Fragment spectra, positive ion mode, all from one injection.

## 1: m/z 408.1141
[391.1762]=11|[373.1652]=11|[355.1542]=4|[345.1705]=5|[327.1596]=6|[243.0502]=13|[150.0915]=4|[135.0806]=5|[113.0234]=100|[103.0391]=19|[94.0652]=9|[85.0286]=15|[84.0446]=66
The ion is C15H22NO12+. A better scan would help confirm this. Eluted at 6.4 min.
Peak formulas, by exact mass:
  85.0286 = C4H5O2+
  103.0391 = C4H7O3+
  113.0234 = C5H5O3+
  135.0806 = C9H11O+
  150.0915 = C9H12NO+
  243.0502 = C10H11O7+

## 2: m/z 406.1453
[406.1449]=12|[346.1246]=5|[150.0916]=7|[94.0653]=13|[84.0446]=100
Low-mass fragments fit 150.0916 C9H12NO+, 94.0653 C6H8N+, 84.0446 C4H6NO+. Formula candidates: C24H21FNO4+ 0.30; C15H24N3O10+ 0.19. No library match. Eluted at 6.5 min.

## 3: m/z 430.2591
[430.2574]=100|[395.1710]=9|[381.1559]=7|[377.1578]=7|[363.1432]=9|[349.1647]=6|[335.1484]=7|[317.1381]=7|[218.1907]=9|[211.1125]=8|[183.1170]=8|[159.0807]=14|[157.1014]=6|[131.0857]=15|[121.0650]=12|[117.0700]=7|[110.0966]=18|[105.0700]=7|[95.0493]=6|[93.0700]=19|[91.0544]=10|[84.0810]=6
The ion is C25H36NO5+. A better scan would help confirm this. Eluted at 6.5 min.
Peak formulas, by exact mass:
  84.0810 = C5H10N+
  91.0544 = C7H7+
  93.0700 = C7H9+
  95.0493 = C6H7O+
  105.0700 = C8H9+
  110.0966 = C7H12N+
  117.0700 = C9H9+
  121.0650 = C8H9O+
  131.0857 = C10H11+
  157.1014 = C12H13+
  159.0807 = C11H11O+
  183.1170 = C14H15+
  211.1125 = C15H15O+
  218.1907 = C15H24N+
  317.1381 = C18H21O5+
  430.2574 = precursor

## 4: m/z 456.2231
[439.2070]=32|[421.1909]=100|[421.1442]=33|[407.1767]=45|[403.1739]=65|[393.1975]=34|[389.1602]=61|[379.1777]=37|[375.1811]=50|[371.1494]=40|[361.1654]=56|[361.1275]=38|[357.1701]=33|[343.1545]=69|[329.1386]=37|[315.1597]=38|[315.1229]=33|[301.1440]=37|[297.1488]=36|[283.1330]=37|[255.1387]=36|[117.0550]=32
Likely formula C22H30O9 ([M+NH4]+, ion C22H34NO9+). Eluted at 6.5 min.
Peak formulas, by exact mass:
  117.0550 = C5H9O3+
  297.1488 = C19H21O3+
  315.1597 = C19H23O4+
  329.1386 = C19H21O5+
  343.1545 = C20H23O5+
  357.1701 = C21H25O5+ loss of CH9NO4
  361.1275 = C19H21O7+ loss of C3H13NO2
  361.1654 = C20H25O6+ loss of C2H9NO3
  371.1494 = C21H23O6+ loss of CH11NO3
  375.1811 = C21H27O6+ loss of CH7NO3
  389.1602 = C21H25O7+ loss of CH9NO2

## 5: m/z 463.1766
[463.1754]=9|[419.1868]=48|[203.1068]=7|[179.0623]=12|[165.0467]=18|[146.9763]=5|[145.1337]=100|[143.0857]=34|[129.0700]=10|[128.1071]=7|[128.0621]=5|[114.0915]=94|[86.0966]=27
Precursor loses CO2 to 419.1868. Low-mass fragments fit 145.1337 C7H17N2O+, 143.0857 C11H11+, 129.0700 C10H9+, 128.1071 C7H14NO+, 114.0915 C6H12NO+, 86.0966 C5H12N+. No confident formula. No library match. Eluted at 6.5 min.

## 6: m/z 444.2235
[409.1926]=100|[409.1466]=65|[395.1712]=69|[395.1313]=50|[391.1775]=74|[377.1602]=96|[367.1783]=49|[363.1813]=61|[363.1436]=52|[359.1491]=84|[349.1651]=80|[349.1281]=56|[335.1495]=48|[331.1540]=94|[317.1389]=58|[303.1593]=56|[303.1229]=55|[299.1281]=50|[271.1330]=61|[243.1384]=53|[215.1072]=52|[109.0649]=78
Likely formula C21H30O9 ([M+NH4]+, ion C21H34NO9+). Eluted at 6.6 min.
Peak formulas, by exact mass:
  109.0649 = C7H9O+
  215.1072 = C14H15O2+
  243.1384 = C16H19O2+
  299.1281 = C18H19O4+
  303.1593 = C18H23O4+
  317.1389 = C18H21O5+
  331.1540 = C19H23O5+
  335.1495 = C18H23O6+
  349.1281 = C18H21O7+ loss of C3H13NO2
  349.1651 = C19H25O6+ loss of C2H9NO3
  359.1491 = C20H23O6+ loss of CH11NO3
  363.1436 = C19H23O7+ loss of C2H11NO2
  363.1813 = C20H27O6+ loss of CH7NO3
  377.1602 = C20H25O7+ loss of CH9NO2
  395.1712 = C20H27O8+ loss of CH7NO

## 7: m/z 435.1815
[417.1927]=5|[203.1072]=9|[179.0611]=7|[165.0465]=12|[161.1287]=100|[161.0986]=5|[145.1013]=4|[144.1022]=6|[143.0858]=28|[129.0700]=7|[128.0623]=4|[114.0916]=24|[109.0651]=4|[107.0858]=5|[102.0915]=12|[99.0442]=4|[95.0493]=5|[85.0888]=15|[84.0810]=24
Low-mass fragments fit 161.1287 C7H17N2O2+, 144.1022 C7H14NO2+, 143.0858 C11H11+, 129.0700 C10H9+, 114.0916 C6H12NO+, 107.0858 C8H11+, 102.0915 C5H12NO+, 95.0493 C6H7O+, 84.0810 C5H10N+. No confident formula. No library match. Eluted at 6.7 min.

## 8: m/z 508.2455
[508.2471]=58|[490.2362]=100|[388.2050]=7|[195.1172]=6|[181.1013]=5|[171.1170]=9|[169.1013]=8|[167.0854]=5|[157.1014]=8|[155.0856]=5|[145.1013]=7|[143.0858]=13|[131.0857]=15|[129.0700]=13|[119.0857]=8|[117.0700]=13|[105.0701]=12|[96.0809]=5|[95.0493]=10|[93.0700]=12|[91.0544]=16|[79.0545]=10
Precursor loses H2O to 490.2362. Formula candidates: C26H39NO7P+ 0.66; C31H35NNaO4+ 0.11. If right, neutral C26H38NO7P, [M+H]+. Assuming C26H39NO7P+: assigned ions: 490.2362 C26H37NO6P+, 388.2050 C22H31NO3P+, 195.1172 C15H15+, 181.1013 C14H13+, 171.1170 C13H15+, 169.1013 C13H13+, 167.0854 C13H11+, 157.1014 C12H13+, 155.0856 C12H11+, 145.1013 C11H13+, 143.0858 C11H11+, 131.0857 C10H11+, 129.0700 C10H9+, 119.0857 C9H11+, 117.0700 C9H9+, 105.0701 C8H9+, 96.0809 C6H10N+, 95.0493 C6H7O+, 93.0700 C7H9+, 91.0544 C7H7+, 79.0545 C6H7+. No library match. Eluted at 6.8 min.

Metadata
Source given for the study: Ocean Environmental Samples
Mass spectrometer: Q Exactive
Study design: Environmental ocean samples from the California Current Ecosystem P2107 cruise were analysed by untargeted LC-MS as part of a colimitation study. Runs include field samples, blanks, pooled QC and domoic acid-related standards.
Method: Q Exactive
Data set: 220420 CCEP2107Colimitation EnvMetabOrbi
Tags: Ocean
